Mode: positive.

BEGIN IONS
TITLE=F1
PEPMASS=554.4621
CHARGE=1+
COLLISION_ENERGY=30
89.060 100
511.280 46
133.086 42
71.884 40
57.071 29 C4H9+
537.433 24
71.086 24 C5H11+
85.102 17 C6H13+
97.038 17
88.113 13
391.322 12
177.112 11
493.268 11
327.200 9
369.336 8
120.967 8
69.070 7 C5H9+
73.065 7 C4H9O+
207.150 7
133.095 7
102.128 6
117.091 6 C6H13O2+
463.006 6
87.044 6 C4H7O2+
122.094 6
206.009 5
83.086 5 C6H11+
78.046 5
END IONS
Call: [M+NH4]+ of C29H60O8; a weak lead is CCCCCCCCCCCCCCCOCCOCCOCCOCCOCCOCCOCCO or something close to it. Class: Organooxygen compounds. Confidence 0.58. tR 10.5 min.
Chance of each structure for C29H60O8 [M+NH4]+: CCCCCCCCCCCCCCCOCCOCCOCCOCCOCCOCCOCCO, p=58% | other, p=42%

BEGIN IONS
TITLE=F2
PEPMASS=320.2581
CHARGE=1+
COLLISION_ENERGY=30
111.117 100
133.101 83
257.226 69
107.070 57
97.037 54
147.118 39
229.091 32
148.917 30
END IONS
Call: The ion is C20H34NO2+. tR 10.5 min.

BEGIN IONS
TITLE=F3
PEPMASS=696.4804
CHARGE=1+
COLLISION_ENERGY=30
184.073 100 C5H15NO4P+
664.453 17
86.097 7 C5H12N+
125.000 3
END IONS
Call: Tentatively the lipid PC 27:0;O2 (C35H70NO10P, [M+H]+). Confidence 0.79. tR 10.6 min.

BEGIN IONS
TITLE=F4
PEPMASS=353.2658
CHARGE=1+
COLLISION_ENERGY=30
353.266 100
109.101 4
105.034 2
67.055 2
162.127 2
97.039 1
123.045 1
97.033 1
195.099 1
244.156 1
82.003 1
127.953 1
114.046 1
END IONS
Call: The ion is C19H38NaO4+. Another ion of the same compound would help confirm this. tR 10.6 min.

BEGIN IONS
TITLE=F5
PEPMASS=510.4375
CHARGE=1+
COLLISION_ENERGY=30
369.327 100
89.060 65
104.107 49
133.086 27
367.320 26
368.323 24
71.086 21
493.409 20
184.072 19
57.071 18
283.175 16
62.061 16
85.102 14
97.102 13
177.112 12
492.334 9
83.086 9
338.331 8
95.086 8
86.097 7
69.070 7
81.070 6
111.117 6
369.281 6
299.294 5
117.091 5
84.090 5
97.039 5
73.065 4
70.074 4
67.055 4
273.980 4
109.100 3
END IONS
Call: By mass alone: 133.086 C6H13O3+, 111.117 C8H15+, 104.107 C5H14NO+, 97.102 C7H13+, 95.086 C7H11+, 89.060 C4H9O2+, 85.102 C6H13+, 83.086 C6H11+, 81.070 C6H9+, 69.070 C5H9+. Possible markers: 133.086 (polyethylene glycol unit), 104.107 (choline), 89.060 (polyethylene glycol unit). No formula scored well. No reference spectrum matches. The spectrum may be mixed. tR 10.6 min.

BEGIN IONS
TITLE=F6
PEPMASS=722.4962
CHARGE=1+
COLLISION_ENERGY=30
184.073 100 C5H15NO4P+
690.470 12
86.097 7 C5H12N+
125.000 3
END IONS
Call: Tentatively the lipid PC 29:1;O2 (C37H72NO10P, [M+H]+). Confidence 0.51. tR 10.7 min.

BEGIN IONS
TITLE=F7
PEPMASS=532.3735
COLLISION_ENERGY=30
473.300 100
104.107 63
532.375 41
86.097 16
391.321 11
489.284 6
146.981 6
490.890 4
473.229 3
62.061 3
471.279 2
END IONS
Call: The ion is C26H56NNaO6P+. tR 10.7 min.

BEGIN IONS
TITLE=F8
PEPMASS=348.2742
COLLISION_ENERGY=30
313.273 100
239.237 36 C16H31O+ (C2H7NO4 lost)
71.086 33 C5H11+
57.071 32 C4H9+
95.086 26 C7H11+
85.102 21 C6H13+
109.102 14 C8H13+
83.086 14 C6H11+
81.070 13 C6H9+
97.102 11 C7H13+
69.071 10 C5H9+
67.055 9 C5H7+
123.117 7 C9H15+
257.247 6 C16H33O2+ (C2H5NO3 lost)
55.055 5 C4H7+
137.132 4
57.034 3
111.117 3
221.225 3
97.040 3
172.132 3
239.213 3
331.284 3
79.055 2
97.033 2
93.070 2
END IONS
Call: Best ion formula, uncertain: C18H38NO5+. Confidence 0.52. The spectrum may be mixed. tR 10.7 min.

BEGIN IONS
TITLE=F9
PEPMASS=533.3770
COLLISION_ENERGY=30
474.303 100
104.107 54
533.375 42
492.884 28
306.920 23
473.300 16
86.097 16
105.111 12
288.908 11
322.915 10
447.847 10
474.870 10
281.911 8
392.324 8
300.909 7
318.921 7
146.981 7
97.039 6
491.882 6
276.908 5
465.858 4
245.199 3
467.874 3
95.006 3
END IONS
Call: The ion is C26H56NNaO6P+. What was isolated is the M+1 isotope of that ion. tR 10.7 min.

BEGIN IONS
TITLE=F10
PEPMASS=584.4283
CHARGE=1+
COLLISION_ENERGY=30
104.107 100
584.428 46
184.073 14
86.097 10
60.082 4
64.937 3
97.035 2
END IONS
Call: Formula candidates: C29H63NO8P+ (score 0.81, explains 73%). The first would be C29H62NO8P as [M+H]+. Under C29H63NO8P+: main product ions: 184.073 C5H15NO4P+, 104.107 C5H14NO+, 86.097 C5H12N+, 60.082 C3H10N+. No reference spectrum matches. tR 10.7 min.

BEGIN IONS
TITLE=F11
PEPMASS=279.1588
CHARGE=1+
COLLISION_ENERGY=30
149.023 100 C8H5O3+ (C8H18O lost)
57.071 25 C4H9+
167.034 2
END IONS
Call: C16H23O4+; most likely C16H22O4 as [M+H]+. No structure assigned. Confidence 1.00. tR 10.7 min.
Chance of each structure for C16H22O4 [M+H]+: Dibutyl phthalate, CCCCOC(=O)c1ccccc1C(=O)OCCCC, p=30% | Diisobutyl phthalate, CC(C)COC(=O)c1ccccc1C(=O)OCC(C)C, p=11% | other, p=59%

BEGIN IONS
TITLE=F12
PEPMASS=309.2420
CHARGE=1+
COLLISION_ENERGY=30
309.242 100 C19H33O3+ (precursor)
291.231 24
71.086 10 C5H11+
165.127 9 C11H17O+ (C8H16O2 lost)
59.050 9 C3H7O+
95.086 8 C7H11+
81.070 7 C6H9+
69.071 6 C5H9+
107.086 6 C8H11+
99.081 6 C6H11O+
93.070 6 C7H9+
193.158 5 C13H21O+ (C6H12O2 lost)
266.283 5
109.101 4 C8H13+
83.086 4 C6H11+
149.132 4 C11H17+ (C8H16O3 lost)
161.132 3 C12H17+ (C7H16O3 lost)
97.101 3 C7H13+
55.055 3 C4H7+
135.117 3 C10H15+ (C9H18O3 lost)
67.055 3 C5H7+
153.127 3 C10H17O+ (C9H16O2 lost)
121.101 3 C9H13+ (C10H20O3 lost)
147.117 3 C11H15+ (C8H18O3 lost)
119.086 2 C9H11+ (C10H22O3 lost)
166.130 2
105.070 2 C8H9+
117.091 2 C6H13O2+ (C13H20O lost)
57.071 2 C4H9+
175.148 2 C13H19+ (C6H14O3 lost)
235.169 2
163.148 2 C12H19+ (C7H14O3 lost)
97.065 2 C6H9O+
133.101 2 C10H13+ (C9H20O3 lost)
123.117 2 C9H15+ (C10H18O3 lost)
179.143 2 C12H19O+ (C7H14O2 lost)
END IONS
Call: C19H33O3+; most likely C19H32O3 as [M+H]+. No structure assigned. Confidence 0.75. tR 10.8 min.
Chance of each structure for C19H32O3 [M+H]+: CCCCCc1cc(C)c(CCCCCCCCC(=O)O)o1, p=30% | 8-(3,4-dimethyl-5-pentylfuran-2-yl)octanoic acid, CCCCCc1oc(CCCCCCCC(=O)O)c(C)c1C, p=3% | other, p=67%

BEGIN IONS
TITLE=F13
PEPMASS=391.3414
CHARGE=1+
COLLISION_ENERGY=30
75.045 100 C3H7O2+
57.034 74 C3H5O+
71.086 53 C5H11+
57.071 51 C4H9+
85.102 34 C6H13+
131.070 27 C6H11O3+
149.081 24 C6H13O4+
59.050 18 C3H7O+
149.023 17
87.045 16 C4H7O2+
133.086 13
93.055 12 C3H9O3+
167.091 11 C6H15O5+
119.070 9 C5H11O3+
115.076 9 C6H11O2+
101.060 8 C5H9O2+
89.060 5
73.029 4
99.117 4
77.060 4
83.086 4
97.101 4
105.055 3
299.294 3
69.071 3
103.076 3
55.055 3
85.065 2
167.034 2
83.050 2
97.036 2
END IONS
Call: [M+H]+ of C22H46O5; a weak lead is 3-(3-hexadecoxy-2-hydroxypropoxy)propane-1,2-diol, CCCCCCCCCCCCCCCCOCC(O)COCC(O)CO or something close to it. Confidence 0.52. tR 10.8 min.
Chance of each structure for C22H46O5 [M+H]+: 3-(3-hexadecoxy-2-hydroxypropoxy)propane-1,2-diol, CCCCCCCCCCCCCCCCOCC(O)COCC(O)CO, p=22% | CC(C)CCCC(C)CCCC(C)CCCOCC(O)COCC(O)CO, p=14% | other, p=64%

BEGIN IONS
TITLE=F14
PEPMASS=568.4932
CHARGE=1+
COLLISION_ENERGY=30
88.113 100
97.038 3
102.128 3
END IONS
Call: By mass alone: 88.113 C5H14N+. Formula candidates: C34H66NO5+ (score 0.86, explains 52%). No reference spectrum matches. tR 10.8 min.

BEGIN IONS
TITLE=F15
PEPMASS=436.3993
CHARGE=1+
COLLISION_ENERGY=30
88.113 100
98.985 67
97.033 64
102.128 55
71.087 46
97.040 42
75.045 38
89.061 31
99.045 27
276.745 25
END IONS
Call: By mass alone: 102.128 C6H16N+, 97.040 C4H5N2O+, 88.113 C5H14N+, 75.045 C3H7O2+. No formula scored well. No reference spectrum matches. tR 10.8 min.

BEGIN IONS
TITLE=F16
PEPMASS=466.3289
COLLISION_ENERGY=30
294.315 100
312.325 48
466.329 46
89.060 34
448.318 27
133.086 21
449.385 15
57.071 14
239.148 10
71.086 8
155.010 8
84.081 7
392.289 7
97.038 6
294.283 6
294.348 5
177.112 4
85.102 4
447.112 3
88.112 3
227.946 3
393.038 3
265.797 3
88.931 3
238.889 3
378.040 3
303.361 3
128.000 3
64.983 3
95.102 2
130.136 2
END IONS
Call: The ion is C23H49NO6P+. tR 10.8 min.

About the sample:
Species: Mus musculus
Acquired on: Thermo Q Exactive Plus Orbitrap
Method: positive ionization, reversed phase lipidomics
Material: Neuro2A cells
Strain: N2A Piezo1 knockout cell line
Time: 48 hours after transfection
Sample metadata: chromatography: Reversed phase; Agilent InfinityLab Poroshell 120 EC-C18 (100 x 3mm,2.7um)
Dataset: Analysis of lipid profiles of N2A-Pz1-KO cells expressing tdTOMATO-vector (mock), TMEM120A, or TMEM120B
